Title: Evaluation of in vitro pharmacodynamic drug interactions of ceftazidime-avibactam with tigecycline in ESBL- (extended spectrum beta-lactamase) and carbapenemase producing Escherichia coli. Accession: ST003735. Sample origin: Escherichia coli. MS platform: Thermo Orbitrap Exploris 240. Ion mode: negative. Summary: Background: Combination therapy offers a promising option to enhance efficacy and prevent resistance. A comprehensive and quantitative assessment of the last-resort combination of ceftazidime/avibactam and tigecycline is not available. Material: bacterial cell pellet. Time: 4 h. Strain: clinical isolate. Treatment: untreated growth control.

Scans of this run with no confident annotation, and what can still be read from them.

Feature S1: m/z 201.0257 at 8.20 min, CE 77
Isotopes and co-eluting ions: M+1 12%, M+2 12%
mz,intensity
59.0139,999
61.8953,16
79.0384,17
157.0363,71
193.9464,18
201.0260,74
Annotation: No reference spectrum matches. Candidate ion formulas, none certain: C5H13O4S2-, score 0.16.

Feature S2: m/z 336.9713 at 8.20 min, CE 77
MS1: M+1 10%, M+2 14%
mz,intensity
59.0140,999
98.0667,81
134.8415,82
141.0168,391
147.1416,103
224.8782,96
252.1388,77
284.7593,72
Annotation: Probably not a sample metabolite as such: salt cluster ion, C8H12O8NaK2-. This scan alone may not settle the call. (p = 0.77)

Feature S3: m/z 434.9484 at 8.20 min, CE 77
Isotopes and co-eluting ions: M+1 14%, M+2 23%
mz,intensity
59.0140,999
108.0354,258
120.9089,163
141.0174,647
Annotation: Probably not a sample metabolite as such: salt cluster ion, C8H15O12PNaK2-. (p = 0.89)

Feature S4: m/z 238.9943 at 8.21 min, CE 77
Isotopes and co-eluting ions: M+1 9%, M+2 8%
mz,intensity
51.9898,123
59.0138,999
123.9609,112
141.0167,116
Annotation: Probably not a sample metabolite as such: salt cluster ion, C4H9O8PNa-. This scan alone may not settle the call. (p = 0.95)

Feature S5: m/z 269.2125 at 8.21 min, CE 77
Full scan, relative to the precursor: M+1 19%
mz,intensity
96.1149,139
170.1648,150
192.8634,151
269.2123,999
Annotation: Tentative composition C16H29O3-. This scan alone may not settle the call.

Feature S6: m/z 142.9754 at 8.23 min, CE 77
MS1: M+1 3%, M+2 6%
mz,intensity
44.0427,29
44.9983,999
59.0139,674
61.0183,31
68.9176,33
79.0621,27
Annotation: Probably not a sample metabolite as such: salt cluster ion, C3H4O4K-. (p = 0.97)

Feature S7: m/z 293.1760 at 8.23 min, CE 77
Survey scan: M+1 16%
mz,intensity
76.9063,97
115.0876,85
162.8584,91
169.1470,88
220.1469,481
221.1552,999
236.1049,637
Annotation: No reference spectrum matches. Candidate ion formulas, none certain: C17H25O4-, score 0.89.

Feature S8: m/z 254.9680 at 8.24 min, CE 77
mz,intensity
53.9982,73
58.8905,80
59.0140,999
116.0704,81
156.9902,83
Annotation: Probably not a sample metabolite as such: salt cluster ion, C6H9O6K2-. This scan alone may not settle the call. (p = 0.95) The spectrum may be mixed.

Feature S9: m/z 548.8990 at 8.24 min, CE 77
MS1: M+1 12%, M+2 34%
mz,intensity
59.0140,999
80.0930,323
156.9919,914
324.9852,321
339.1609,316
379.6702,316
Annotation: Probably not a sample metabolite as such: salt cluster ion, C6H8O14F6P2Na3-. This scan alone may not settle the call. (p = 0.85)

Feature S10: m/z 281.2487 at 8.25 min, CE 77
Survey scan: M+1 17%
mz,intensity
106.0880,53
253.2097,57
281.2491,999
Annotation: Ion formula C18H33O2-; adduct and structure open. This scan alone may not settle the call.

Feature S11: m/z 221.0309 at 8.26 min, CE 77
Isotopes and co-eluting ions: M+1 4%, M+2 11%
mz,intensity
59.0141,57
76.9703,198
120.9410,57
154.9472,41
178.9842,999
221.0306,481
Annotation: Likely inorganic or metal-containing ion. (p = 0.80)

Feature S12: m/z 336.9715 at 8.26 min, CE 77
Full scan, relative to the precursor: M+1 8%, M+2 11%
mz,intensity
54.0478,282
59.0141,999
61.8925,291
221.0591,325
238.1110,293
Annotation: Probably not a sample metabolite as such: salt cluster ion, C8H12O8NaK2-. This scan alone may not settle the call. (p = 0.77)

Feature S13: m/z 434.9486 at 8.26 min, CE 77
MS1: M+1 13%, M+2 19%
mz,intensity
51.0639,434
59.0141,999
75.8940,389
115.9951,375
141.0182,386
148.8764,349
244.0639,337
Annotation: Probably not a sample metabolite as such: salt cluster ion, C8H15O12PNaK2-. This scan alone may not settle the call. (p = 0.86)

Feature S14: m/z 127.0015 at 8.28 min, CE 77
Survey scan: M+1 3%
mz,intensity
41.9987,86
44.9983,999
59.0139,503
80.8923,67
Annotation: Probably not a sample metabolite as such: salt cluster ion, C3H4O4Na-. (p = 0.97)

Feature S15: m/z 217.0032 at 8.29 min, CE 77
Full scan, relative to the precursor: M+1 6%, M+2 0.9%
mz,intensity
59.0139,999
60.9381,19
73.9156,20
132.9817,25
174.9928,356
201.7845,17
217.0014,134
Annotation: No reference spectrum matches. Candidate ion formulas, none certain: C4H11O6P2-, score 0.35. Mass differences fit C2H2O to 174.9928.

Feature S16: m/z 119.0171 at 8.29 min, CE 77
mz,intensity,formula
54.9864,77,
60.9752,163,CHOS- loss of C3H6O
76.9701,617,CHO2S- loss of C3H6
80.0239,76,
119.0171,999,C4H7O2S- precursor
Annotation: Tentative composition C4H7O2S-. (p = 0.81) The spectrum may be mixed.
